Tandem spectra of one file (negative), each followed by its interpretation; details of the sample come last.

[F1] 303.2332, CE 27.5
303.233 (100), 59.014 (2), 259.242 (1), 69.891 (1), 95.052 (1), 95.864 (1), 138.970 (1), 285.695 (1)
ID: Composition C20H31O2-; not identified further.

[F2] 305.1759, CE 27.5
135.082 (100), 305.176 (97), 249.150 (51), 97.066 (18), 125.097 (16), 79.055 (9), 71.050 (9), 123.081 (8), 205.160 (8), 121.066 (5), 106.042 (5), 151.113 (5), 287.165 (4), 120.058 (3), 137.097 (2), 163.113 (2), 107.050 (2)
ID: Peaks explained: 249.150 C15H21O3-, 135.082 C9H11O-. Tentatively the lipid FA 18:5;O2 (C18H26O4, [M-H]-). (p = 0.51).

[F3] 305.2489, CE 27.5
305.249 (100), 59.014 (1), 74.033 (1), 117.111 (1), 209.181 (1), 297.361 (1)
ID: Likely formula C20H34O2 ([M-H]-, ion C20H33O2-).

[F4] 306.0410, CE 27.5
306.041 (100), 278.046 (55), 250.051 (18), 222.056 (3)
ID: Main product ions: 250.051 C15H8NO3-, 222.056 C14H8NO2-. Likely formula C17H9NO5 ([M-H]-, ion C17H8NO5-). (p = 0.82).
Possible structures for C17H9NO5 [M-H]- (probability): O=C1Nc2cc3ccc(O)cc3c3c4c(cc(c23)C1=O)OCO4 0.14; something else 0.86

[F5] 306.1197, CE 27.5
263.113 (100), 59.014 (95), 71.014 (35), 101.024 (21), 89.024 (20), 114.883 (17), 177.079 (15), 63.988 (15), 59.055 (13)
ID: Assigned ions: 263.113 C11H19O7-, 101.024 C4H5O3-, 71.014 C3H3O2-, 59.014 C2H3O2-. Best ion formula, uncertain: C12H20NO8-. (p = 0.84).
Possible structures for C11H19NO6 [M+HCOO]- (probability): 3-(beta-D-Glucopyranosyloxy)-2-methylbutanenitrile, CC(C#N)C(C)OC1OC(CO)C(O)C(O)C1O 0.11; something else 0.89

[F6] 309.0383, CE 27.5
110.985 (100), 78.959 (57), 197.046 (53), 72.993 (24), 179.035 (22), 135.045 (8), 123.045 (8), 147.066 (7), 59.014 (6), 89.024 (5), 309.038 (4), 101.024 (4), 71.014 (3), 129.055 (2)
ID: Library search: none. Tentative formulas, best first: C10H14O9P- (score 0.84, explains 100%). If right, neutral C10H15O9P, [M-H]-. Assuming C10H14O9P-: assigned ions: 197.046 C9H9O5-, 179.035 C9H7O4-, 135.045 C8H7O2-, 110.985 CH4O4P-, 78.959 O3P-, 72.993 C2HO3-.

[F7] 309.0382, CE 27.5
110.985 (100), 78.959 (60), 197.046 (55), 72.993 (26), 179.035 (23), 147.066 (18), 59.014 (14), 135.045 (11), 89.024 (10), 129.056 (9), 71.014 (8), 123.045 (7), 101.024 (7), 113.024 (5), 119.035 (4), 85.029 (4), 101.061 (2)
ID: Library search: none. Tentative formulas, best first: C10H14O9P- (score 0.83, explains 100%). If right, neutral C10H15O9P, [M-H]-. Assuming C10H14O9P-: fragments: 110.985 CH4O4P-, 78.959 O3P-.

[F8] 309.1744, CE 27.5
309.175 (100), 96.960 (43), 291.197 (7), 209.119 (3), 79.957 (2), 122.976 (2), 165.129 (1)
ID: Fragment formulas: 209.119 C12H17O3-, 96.960 HO4S-. [M-H]- of C14H30O5S; probably C12-ae1s (tentative), CCCCCCCCCCCCOCCOS(=O)(=O)O or a near isomer. (p = 0.79).
Possible structures for C14H30O5S [M-H]- (probability): C12-ae1s (tentative), CCCCCCCCCCCCOCCOS(=O)(=O)O 0.79; something else 0.21

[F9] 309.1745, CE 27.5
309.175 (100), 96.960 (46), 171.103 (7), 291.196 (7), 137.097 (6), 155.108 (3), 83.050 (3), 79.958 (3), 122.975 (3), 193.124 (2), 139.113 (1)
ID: Main product ions: 171.103 C9H15O3-, 137.097 C9H13O-, 96.960 HO4S-. [M-H]- of C14H30O5S; probably C12-ae1s (tentative), CCCCCCCCCCCCOCCOS(=O)(=O)O or a near isomer. Likely class: Organic sulfuric acids and derivatives. (p = 0.77).
Possible structures for C14H30O5S [M-H]- (probability): C12-ae1s (tentative), CCCCCCCCCCCCOCCOS(=O)(=O)O 0.77; something else 0.23

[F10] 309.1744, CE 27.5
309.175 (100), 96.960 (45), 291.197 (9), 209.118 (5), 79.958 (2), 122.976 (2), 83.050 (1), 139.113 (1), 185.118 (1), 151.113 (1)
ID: Peaks explained: 209.118 C12H17O3-, 122.976 C2H3O4S-, 96.960 HO4S-. [M-H]- of C14H30O5S; probably C12-ae1s (tentative), CCCCCCCCCCCCOCCOS(=O)(=O)O or a near isomer. Likely class: Organic sulfuric acids and derivatives. (p = 0.77).
Possible structures for C14H30O5S [M-H]- (probability): C12-ae1s (tentative), CCCCCCCCCCCCOCCOS(=O)(=O)O 0.77; something else 0.23

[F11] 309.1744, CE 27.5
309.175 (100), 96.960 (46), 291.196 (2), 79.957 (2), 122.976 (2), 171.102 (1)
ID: [M-H]- of C14H30O5S; probably C12-ae1s (tentative), CCCCCCCCCCCCOCCOS(=O)(=O)O or a near isomer. (p = 0.81).
Possible structures for C14H30O5S [M-H]- (probability): C12-ae1s (tentative), CCCCCCCCCCCCOCCOS(=O)(=O)O 0.81; something else 0.19

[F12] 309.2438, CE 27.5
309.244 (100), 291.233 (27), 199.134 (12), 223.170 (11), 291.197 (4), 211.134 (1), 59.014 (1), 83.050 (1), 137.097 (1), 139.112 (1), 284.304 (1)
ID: Main product ions: 291.233 C19H31O2-, 223.170 C14H23O2-, 199.134 C11H19O3-. Tentatively the lipid FA 19:2;O (C19H34O3, [M-H]-). (p = 0.66).

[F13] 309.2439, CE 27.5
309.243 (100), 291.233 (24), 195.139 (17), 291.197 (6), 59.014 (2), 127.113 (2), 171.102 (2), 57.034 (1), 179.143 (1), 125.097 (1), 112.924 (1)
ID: Fragment formulas: 291.233 C19H31O2-, 195.139 C12H19O2-, 59.014 C2H3O2-. Tentatively the lipid FA 19:2;O (C19H34O3, [M-H]-). (p = 0.57).

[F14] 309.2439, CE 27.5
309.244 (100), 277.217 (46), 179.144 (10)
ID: Peaks explained: 277.217 C18H29O2-, 179.144 C12H19O-. Likely formula C19H34O3 ([M-H]-, ion C19H33O3-). (p = 0.87).

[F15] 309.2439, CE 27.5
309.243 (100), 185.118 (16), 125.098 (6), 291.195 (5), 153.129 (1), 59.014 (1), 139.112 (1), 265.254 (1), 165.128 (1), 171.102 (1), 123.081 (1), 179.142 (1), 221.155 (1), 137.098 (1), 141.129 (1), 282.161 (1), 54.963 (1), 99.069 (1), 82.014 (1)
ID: Peaks explained: 185.118 C10H17O3-, 125.098 C8H13O-. Likely formula C19H34O3 ([M-H]-, ion C19H33O3-). Likely class: Fatty Acyls. (p = 0.98).

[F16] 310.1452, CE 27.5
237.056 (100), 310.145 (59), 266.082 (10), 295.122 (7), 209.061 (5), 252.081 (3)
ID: Fragment formulas: 266.082 C16H12NO3-, 237.056 C15H9O3-, 209.061 C14H9O2-. Tentatively Thebaine, COC1=CC=C2C3Cc4ccc(OC)c5c4C2(CCN3C)C1O5 or a related isomer (C19H21NO3, [M-H]-). (p = 0.53).
Possible structures for C19H21NO3 [M-H]- (probability): Thebaine, COC1=CC=C2C3Cc4ccc(OC)c5c4C2(CCN3C)C1O5 0.46; something else 0.54

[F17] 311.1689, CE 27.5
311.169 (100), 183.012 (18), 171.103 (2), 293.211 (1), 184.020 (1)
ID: Fragment formulas: 183.012 C8H7O3S-, 171.103 C9H15O3-. Likely formula C17H28O3S ([M-H]-, ion C17H27O3S-). (p = 0.88).
Possible structures for C17H28O3S [M-H]- (probability): 4-undecan-3-ylbenzenesulfonic acid, CCCCCCCCC(CC)c1ccc(S(=O)(=O)O)cc1 0.37; 4-undecylbenzenesulfonic acid, CCCCCCCCCCCc1ccc(S(=O)(=O)O)cc1 0.09; C11-LAS, CCCCCCC(CCCC)c1ccc(S(=O)(=O)O)cc1 0.05; something else 0.49

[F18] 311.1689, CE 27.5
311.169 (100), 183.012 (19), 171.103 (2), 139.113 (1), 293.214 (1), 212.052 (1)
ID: Fragment formulas: 183.012 C8H7O3S-, 171.103 C9H15O3-. Tentatively C11-LAS, CCCCCCC(CCCC)c1ccc(S(=O)(=O)O)cc1 or a related isomer (C17H28O3S, [M-H]-). (p = 0.56).
Possible structures for C17H28O3S [M-H]- (probability): C11-LAS, CCCCCCC(CCCC)c1ccc(S(=O)(=O)O)cc1 0.42; 4-undecan-3-ylbenzenesulfonic acid, CCCCCCCCC(CC)c1ccc(S(=O)(=O)O)cc1 0.14; 4-undecylbenzenesulfonic acid, CCCCCCCCCCCc1ccc(S(=O)(=O)O)cc1 0.04; something else 0.40

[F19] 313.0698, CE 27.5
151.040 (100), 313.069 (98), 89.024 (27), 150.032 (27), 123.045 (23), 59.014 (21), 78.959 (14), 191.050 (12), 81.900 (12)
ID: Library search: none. Tentative formulas, best first: C10H18O9P- (score 0.73, explains 83%). Assuming C10H18O9P-: assigned ions: 151.040 C8H7O3-, 123.045 C7H7O2-, 89.024 C3H5O3-, 59.014 C2H3O2-.

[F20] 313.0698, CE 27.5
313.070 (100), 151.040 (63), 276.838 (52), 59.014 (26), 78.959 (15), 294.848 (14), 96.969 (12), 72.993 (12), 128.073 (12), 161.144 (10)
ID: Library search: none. No formula scored well. Low-mass fragments fit 72.993 C2HO3-, 59.014 C2H3O2-.

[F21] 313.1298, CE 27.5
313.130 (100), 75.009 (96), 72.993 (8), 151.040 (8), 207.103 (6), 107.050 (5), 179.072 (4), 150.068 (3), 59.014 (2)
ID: Assigned ions: 207.103 C12H15O3-, 151.040 C8H7O3-, 75.009 C2H3O3-, 72.993 C2HO3-. Likely formula C15H22O7 ([M-H]-, ion C15H21O7-). (p = 0.73).

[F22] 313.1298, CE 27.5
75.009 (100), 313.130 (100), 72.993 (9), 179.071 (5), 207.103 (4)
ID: Fragment formulas: 207.103 C12H15O3-, 179.071 C10H11O3-, 75.009 C2H3O3-, 72.993 C2HO3-. Likely formula C15H22O7 ([M-H]-, ion C15H21O7-). (p = 0.74).

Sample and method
Species named by the depositors: Coptis chinensis
MS platform: Q Exactive
Project: Reference metabolome of Coptis chinensis, several tissues, redundant spectra removed
